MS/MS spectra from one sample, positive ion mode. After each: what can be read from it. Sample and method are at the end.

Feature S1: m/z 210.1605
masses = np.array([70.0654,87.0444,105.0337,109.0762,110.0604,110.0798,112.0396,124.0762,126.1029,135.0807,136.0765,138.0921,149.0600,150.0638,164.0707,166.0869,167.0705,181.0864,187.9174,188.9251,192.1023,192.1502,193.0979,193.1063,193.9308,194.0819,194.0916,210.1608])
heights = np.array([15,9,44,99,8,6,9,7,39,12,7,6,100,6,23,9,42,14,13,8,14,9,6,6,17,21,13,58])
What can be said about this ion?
Likely formula C11H19N3O ([M+H]+, ion C11H20N3O+). RT 0.9 min.

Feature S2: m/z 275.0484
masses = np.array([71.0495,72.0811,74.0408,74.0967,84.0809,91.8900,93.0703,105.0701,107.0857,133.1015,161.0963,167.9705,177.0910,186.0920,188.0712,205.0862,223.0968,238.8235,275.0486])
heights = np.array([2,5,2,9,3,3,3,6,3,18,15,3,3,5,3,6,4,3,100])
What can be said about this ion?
Fragments with one fitting formula: 105.0701 C8H9+, 93.0703 C7H9+, 74.0967 C4H12N+, 72.0811 C4H10N+, 71.0495 C4H7O+. No formula scored well. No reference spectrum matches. RT 1.6 min.

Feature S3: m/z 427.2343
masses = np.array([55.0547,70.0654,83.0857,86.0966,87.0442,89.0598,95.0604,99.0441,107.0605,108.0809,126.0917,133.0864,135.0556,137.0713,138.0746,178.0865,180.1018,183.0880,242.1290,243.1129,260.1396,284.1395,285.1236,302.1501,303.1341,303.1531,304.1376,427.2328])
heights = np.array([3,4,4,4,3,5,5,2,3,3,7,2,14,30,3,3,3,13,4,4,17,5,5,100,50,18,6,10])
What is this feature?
Best ion formula, uncertain: C23H31N4O4+. RT 3.0 min.
Fragment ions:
- m/z 427.2328 precursor
- m/z 303.1341 C16H19N2O4+
- m/z 302.1501 C16H20N3O3+
- m/z 285.1236 C16H17N2O3+
- m/z 284.1395 C16H18N3O2+
- m/z 260.1396 C14H18N3O2+
- m/z 242.1290 C14H16N3O+
- m/z 183.0880 C7H11N4O2+
- m/z 137.0713 C7H9N2O+
- m/z 135.0556 C7H7N2O+
- m/z 126.0917 C7H12NO+
- m/z 95.0604 C5H7N2+
- m/z 83.0857 C6H11+

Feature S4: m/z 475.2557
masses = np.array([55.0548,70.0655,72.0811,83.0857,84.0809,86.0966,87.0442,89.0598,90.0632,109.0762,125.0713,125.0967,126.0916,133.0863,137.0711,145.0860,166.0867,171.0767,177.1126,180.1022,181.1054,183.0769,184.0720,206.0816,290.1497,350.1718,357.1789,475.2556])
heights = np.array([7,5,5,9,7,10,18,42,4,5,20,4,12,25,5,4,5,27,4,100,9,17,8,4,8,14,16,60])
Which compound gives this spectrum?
Best ion formula, uncertain: C24H35N4O6+. Another ion of the same compound would help confirm this. RT 3.0 min.
Fragment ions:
- m/z 475.2556 precursor
- m/z 350.1718 C17H24N3O5+
- m/z 290.1497 C15H20N3O3+
- m/z 206.0816 C11H12NO3+
- m/z 184.0720 C7H10N3O3+
- m/z 183.0769 C8H11N2O3+
- m/z 180.1022 C10H14NO2+
- m/z 171.0767 C7H11N2O3+
- m/z 166.0867 C9H12NO2+
- m/z 145.0860 C7H13O3+
- m/z 137.0711 C7H9N2O+
- m/z 126.0916 C7H12NO+
- m/z 125.0967 C8H13O+
- m/z 125.0713 C6H9N2O+
- m/z 109.0762 C6H9N2+
- m/z 87.0442 C4H7O2+
- m/z 86.0966 C5H12N+
- m/z 84.0809 C5H10N+
- m/z 83.0857 C6H11+
- m/z 72.0811 C4H10N+
- m/z 70.0655 C4H8N+
- m/z 55.0548 C4H7+

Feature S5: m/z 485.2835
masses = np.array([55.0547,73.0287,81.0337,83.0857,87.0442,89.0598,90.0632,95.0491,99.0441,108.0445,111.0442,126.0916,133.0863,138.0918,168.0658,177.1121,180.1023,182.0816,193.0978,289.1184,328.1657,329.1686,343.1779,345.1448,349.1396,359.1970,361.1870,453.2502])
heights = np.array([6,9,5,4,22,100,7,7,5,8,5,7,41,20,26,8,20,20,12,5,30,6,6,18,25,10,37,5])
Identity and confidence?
Fragments with one fitting formula: 168.0658 C8H10NO3+, 138.0918 C8H12NO+, 133.0863 C6H13O3+, 126.0916 C7H12NO+, 108.0445 C6H6NO+, 95.0491 C6H7O+, 89.0598 C4H9O2+, 87.0442 C4H7O2+, 73.0287 C3H5O2+, 55.0547 C4H7+. No formula scored well. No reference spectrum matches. RT 3.2 min.

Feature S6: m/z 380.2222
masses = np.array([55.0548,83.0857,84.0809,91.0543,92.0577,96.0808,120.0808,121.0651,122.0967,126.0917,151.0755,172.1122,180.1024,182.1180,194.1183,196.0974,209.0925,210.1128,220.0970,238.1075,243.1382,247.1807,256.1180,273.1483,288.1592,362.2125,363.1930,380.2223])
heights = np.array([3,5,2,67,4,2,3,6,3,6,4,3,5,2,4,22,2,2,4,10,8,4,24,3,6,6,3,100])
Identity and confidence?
[M+H]+ of C24H29NO3, probably donepezil, COc1cc2c(cc1OC)C(=O)C(CC1CCN(Cc3ccccc3)CC1)C2. Likely class: Piperidines. RT 3.3 min.
Structure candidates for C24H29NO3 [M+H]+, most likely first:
- donepezil, COc1cc2c(cc1OC)C(=O)C(CC1CCN(Cc3ccccc3)CC1)C2, p=77%
- other, p=23%
Fragment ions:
- m/z 380.2223 precursor
- m/z 362.2125 C24H28NO2+ (H2O lost)
- m/z 288.1592 C17H22NO3+ (C7H8 lost)
- m/z 273.1483 C17H21O3+
- m/z 243.1382 C16H19O2+
- m/z 220.0970 C12H14NO3+
- m/z 196.0974 C10H14NO3+
- m/z 194.1183 C11H16NO2+
- m/z 180.1024 C10H14NO2+
- m/z 151.0755 C9H11O2+
- m/z 126.0917 C7H12NO+
- m/z 122.0967 C8H12N+
- m/z 121.0651 C8H9O+ methoxybenzyl
- m/z 120.0808 C8H10N+
- m/z 91.0543 C7H7+ benzyl/tropylium
- m/z 83.0857 C6H11+
- m/z 55.0548 C4H7+

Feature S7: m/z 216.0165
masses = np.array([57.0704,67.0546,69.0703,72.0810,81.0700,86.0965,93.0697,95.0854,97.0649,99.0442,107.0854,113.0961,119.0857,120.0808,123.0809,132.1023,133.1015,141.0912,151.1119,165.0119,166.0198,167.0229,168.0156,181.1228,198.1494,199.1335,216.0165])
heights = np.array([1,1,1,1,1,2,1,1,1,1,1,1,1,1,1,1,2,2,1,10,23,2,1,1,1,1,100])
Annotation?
No formula scored well. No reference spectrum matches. RT 3.3 min.

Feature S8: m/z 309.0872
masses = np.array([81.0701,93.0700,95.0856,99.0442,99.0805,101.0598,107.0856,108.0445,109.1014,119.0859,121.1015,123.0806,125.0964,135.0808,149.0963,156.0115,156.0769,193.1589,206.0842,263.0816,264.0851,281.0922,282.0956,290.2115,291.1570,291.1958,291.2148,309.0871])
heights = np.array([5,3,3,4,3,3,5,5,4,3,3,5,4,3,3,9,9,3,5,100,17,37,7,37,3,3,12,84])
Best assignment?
[M+H]+ of C17H12N2O4, probably Flazin, O=C(O)c1cc2c([nH]c3ccccc32)c(-c2ccc(CO)o2)n1. RT 3.5 min.
Structure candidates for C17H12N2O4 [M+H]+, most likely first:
- Flazin, O=C(O)c1cc2c([nH]c3ccccc32)c(-c2ccc(CO)o2)n1, p=76%
- other, p=24%
Fragment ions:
- m/z 309.0871 precursor
- m/z 281.0922 C16H13N2O3+ (CO lost)
- m/z 263.0816 C16H11N2O2+ (CH2O2 lost)
- m/z 108.0445 C6H6NO+
- m/z 99.0442 C5H7O2+
